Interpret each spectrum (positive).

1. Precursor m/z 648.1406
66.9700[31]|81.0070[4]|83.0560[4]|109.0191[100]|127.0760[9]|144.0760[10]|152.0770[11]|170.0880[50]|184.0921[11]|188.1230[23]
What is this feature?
Unassigned. Elutes at 20.7 min.

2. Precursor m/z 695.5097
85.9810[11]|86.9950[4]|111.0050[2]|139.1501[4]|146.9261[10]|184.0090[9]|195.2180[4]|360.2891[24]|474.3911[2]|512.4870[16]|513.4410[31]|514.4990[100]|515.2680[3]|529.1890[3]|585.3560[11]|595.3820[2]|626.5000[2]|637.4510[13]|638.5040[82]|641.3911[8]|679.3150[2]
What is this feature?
Likely formula C37H73N2O6P ([M+Na]+, ion C37H73N2NaO6P+). Class: Sphingolipids. This scan alone may not settle the call. Estimated probability 0.89. Elutes at 20.8 min.
Assigned peaks: m/z 360.2891 C23H38NO2+

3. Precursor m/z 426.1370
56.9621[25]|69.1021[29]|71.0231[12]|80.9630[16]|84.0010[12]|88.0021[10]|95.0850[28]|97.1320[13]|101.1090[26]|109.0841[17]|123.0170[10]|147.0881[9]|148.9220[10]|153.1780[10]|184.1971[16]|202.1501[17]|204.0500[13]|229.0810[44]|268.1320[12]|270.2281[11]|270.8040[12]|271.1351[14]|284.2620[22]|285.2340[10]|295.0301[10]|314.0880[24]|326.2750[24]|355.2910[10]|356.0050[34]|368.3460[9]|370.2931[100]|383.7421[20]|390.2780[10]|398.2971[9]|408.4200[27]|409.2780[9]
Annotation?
Unknown. Elutes at 20.8 min.

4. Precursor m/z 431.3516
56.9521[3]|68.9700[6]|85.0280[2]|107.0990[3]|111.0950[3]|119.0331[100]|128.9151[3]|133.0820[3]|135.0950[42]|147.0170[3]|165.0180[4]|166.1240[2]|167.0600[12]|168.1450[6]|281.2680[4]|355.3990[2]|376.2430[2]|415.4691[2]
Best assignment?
The ion is C28H47O3+. This scan alone may not settle the call. Much of the strong signal is not assigned to this ion. Elutes at 20.8 min.

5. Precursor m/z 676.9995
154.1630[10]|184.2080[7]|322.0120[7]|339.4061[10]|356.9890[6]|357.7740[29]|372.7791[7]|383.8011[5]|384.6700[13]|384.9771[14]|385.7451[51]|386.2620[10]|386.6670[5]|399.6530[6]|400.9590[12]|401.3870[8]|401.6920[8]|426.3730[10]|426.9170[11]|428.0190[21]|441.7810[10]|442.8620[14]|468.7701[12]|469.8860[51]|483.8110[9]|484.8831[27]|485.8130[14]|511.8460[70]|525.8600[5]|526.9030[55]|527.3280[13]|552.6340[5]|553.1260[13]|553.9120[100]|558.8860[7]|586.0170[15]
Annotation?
Likely inorganic or metal-containing ion. Estimated probability 0.65. Elutes at 20.8 min.

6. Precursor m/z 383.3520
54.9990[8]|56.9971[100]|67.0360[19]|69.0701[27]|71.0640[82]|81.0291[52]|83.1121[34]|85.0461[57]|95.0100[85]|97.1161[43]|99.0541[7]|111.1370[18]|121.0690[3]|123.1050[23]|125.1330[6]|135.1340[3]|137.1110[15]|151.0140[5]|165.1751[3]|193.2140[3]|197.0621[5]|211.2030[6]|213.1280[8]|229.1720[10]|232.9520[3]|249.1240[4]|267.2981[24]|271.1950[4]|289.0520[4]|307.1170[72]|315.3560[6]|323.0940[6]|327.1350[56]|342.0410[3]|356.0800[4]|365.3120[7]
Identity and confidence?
Best ion formula, uncertain: C24H47O3+. Elutes at 20.8 min.

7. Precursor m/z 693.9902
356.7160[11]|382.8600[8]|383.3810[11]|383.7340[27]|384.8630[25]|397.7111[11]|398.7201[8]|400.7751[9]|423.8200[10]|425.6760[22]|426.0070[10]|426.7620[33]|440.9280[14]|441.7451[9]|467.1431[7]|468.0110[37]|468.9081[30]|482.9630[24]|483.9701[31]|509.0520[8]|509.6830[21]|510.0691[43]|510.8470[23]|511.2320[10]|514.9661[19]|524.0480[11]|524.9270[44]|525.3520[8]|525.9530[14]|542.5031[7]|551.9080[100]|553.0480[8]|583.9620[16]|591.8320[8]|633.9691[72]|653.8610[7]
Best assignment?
Likely inorganic or metal-containing ion. Estimated probability 0.65. Elutes at 20.8 min.

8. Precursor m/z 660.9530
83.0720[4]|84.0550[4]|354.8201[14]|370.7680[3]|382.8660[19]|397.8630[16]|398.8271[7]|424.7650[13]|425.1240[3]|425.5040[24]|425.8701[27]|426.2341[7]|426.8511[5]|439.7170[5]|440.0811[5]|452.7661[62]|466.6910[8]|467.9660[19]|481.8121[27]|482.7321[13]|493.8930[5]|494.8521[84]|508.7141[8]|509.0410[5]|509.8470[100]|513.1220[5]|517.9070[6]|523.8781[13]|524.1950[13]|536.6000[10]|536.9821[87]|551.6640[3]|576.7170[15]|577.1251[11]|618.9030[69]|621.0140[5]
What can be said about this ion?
Likely inorganic or metal-containing ion. Estimated probability 0.65. Elutes at 20.8 min.

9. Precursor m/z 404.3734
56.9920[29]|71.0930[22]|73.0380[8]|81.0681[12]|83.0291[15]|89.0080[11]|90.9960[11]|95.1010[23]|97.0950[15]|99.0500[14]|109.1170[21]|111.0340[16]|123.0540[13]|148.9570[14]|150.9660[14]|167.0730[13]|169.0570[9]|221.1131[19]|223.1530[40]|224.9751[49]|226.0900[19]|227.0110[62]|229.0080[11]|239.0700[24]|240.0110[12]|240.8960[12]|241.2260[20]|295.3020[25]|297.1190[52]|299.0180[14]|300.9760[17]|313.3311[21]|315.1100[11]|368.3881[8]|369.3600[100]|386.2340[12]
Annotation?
Best ion formula, uncertain: C23H50NO4+. Much of the strong signal is not assigned to this ion. Elutes at 20.8 min.

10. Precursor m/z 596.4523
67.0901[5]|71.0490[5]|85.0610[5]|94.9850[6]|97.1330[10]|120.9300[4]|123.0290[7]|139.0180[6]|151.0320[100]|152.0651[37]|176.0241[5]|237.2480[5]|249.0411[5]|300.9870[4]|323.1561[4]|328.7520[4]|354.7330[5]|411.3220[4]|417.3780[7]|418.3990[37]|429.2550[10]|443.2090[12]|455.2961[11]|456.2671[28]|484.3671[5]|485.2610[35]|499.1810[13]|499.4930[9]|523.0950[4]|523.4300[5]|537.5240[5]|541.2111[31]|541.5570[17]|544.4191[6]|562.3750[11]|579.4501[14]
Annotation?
Best ion formula, uncertain: C34H62NO7+. This scan alone may not settle the call. Much of the strong signal is not assigned to this ion. Elutes at 20.8 min.

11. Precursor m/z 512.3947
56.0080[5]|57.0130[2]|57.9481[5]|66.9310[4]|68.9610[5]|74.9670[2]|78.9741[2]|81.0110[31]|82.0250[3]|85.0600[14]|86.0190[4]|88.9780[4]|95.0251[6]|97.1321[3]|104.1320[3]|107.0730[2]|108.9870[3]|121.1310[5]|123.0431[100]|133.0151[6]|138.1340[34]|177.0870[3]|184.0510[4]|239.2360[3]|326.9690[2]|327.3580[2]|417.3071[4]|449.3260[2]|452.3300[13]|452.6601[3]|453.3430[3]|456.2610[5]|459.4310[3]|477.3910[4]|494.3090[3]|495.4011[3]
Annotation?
Best ion formula, uncertain: C29H54NO6+. Estimated probability 0.57. Elutes at 20.8 min.
Assigned peaks: m/z 123.0431 C7H7O2+

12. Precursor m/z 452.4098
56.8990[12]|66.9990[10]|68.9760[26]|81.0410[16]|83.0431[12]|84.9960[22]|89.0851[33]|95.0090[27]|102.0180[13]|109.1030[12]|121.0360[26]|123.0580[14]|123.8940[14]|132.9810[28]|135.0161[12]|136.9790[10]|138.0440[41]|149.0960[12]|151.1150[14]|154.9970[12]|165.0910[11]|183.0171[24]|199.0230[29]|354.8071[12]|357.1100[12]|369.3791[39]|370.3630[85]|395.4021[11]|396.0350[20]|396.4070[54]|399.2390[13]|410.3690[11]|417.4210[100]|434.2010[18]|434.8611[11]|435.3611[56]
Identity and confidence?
No confident match or formula. Elutes at 20.8 min.

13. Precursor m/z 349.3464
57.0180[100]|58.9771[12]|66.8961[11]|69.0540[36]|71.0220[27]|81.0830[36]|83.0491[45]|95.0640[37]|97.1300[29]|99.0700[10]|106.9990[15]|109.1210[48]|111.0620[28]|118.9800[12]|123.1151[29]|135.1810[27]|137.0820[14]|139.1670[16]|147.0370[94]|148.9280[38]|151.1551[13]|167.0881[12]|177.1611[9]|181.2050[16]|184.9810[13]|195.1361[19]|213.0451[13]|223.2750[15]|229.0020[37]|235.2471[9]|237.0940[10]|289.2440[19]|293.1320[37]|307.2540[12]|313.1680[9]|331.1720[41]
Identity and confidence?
Not annotated. Elutes at 20.8 min.

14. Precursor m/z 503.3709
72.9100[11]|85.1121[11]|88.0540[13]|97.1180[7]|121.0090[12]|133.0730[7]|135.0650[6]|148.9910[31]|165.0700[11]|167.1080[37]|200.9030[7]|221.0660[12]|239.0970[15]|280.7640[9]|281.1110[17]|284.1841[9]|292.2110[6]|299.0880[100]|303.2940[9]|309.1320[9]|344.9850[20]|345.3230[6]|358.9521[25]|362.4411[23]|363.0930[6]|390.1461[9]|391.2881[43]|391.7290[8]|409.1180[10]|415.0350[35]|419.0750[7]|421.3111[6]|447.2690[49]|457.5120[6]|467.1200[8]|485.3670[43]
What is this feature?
Unassigned. Elutes at 20.8 min.

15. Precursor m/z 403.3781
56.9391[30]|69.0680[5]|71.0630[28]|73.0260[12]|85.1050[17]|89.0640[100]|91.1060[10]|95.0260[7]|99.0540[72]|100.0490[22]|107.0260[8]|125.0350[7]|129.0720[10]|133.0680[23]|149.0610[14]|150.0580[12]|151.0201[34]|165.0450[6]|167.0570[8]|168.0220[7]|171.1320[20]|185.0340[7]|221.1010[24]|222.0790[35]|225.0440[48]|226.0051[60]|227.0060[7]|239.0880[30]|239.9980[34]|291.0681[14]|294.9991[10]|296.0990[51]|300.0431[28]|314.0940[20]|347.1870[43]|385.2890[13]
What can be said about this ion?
The ion is C24H51O4+. This scan alone may not settle the call. Much of the strong signal is not assigned to this ion. Elutes at 20.8 min.

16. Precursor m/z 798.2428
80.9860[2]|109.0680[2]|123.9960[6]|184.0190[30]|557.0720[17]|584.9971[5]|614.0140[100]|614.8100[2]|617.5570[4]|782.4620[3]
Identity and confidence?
Best ion formula, uncertain: C33H45NNaO20+. This ion alone may not settle the call. Much of the strong signal is not assigned to this ion. Elutes at 20.9 min.

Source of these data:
Source: Homo sapiens
Mass spectrometer: Orbitrap Eclipse
Study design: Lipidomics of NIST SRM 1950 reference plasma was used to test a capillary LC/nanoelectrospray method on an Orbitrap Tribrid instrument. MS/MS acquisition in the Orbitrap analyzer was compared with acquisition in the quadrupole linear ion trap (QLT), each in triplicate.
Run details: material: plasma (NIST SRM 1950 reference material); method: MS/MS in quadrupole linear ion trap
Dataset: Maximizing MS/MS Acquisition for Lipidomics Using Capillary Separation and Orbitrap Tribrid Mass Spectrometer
